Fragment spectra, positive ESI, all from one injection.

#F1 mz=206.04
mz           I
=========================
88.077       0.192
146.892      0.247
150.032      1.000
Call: Reads as inorganic or metal-containing ion. A better scan would help confirm this. RT 39 s.

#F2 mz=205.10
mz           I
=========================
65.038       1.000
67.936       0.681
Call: Reads as inorganic or metal-containing ion. A better scan would help confirm this. RT 35 s.

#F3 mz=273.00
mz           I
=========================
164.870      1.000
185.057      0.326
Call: Reads as inorganic or metal-containing ion. A better scan would help confirm this. RT 39 s.

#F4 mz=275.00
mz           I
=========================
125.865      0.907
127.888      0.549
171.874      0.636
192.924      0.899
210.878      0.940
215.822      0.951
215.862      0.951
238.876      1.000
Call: Reads as inorganic or metal-containing ion. A better scan would help confirm this. RT 28 s.

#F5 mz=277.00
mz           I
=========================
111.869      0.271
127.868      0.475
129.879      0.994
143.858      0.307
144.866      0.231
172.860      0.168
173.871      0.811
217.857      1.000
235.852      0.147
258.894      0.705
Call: Reads as inorganic or metal-containing ion. RT 41 s.

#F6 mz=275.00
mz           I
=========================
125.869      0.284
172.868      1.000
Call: Reads as inorganic or metal-containing ion. A better scan would help confirm this. RT 39 s.

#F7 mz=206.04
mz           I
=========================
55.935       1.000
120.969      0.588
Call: Reads as inorganic or metal-containing ion. A better scan would help confirm this. RT 42 s.

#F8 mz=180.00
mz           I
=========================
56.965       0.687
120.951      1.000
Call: Reads as inorganic or metal-containing ion. A better scan would help confirm this. RT 41 s.

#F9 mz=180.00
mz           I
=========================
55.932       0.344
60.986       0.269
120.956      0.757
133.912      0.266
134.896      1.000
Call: Reads as inorganic or metal-containing ion. A better scan would help confirm this. RT 30 s.

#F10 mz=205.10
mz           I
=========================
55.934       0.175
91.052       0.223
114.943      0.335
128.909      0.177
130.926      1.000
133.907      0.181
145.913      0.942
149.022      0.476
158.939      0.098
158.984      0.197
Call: Reads as inorganic or metal-containing ion. A better scan would help confirm this. RT 30 s.

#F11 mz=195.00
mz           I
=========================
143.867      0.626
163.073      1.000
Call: Reads as inorganic or metal-containing ion. A better scan would help confirm this. RT 38 s.

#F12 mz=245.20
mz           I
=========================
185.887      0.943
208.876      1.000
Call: Reads as inorganic or metal-containing ion. A better scan would help confirm this. RT 44 s.

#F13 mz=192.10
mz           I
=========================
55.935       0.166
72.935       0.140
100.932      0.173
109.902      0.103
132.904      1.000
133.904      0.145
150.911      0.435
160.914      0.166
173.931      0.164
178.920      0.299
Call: Reads as inorganic or metal-containing ion. RT 40 s.

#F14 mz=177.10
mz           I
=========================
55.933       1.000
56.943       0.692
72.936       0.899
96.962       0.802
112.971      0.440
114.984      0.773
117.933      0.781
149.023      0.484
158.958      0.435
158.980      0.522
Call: Reads as inorganic or metal-containing ion. RT 40 s.

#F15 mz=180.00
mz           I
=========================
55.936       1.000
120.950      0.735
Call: Reads as inorganic or metal-containing ion. A better scan would help confirm this. RT 43 s.

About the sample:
Organism: Mus musculus
Instrument: ABI Sciex 5600 TripleTOF
Preparation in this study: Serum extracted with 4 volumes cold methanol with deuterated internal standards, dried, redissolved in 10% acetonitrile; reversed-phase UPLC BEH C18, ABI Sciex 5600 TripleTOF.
This injection: material: serum; treatment: none (chow diet); genotype: Ahr heterozygous (Ahr+/-); chromatography: Reversed phase; ACQUITY UPLC BEH C18 (100 x 2.1mm,1.7um)
Study: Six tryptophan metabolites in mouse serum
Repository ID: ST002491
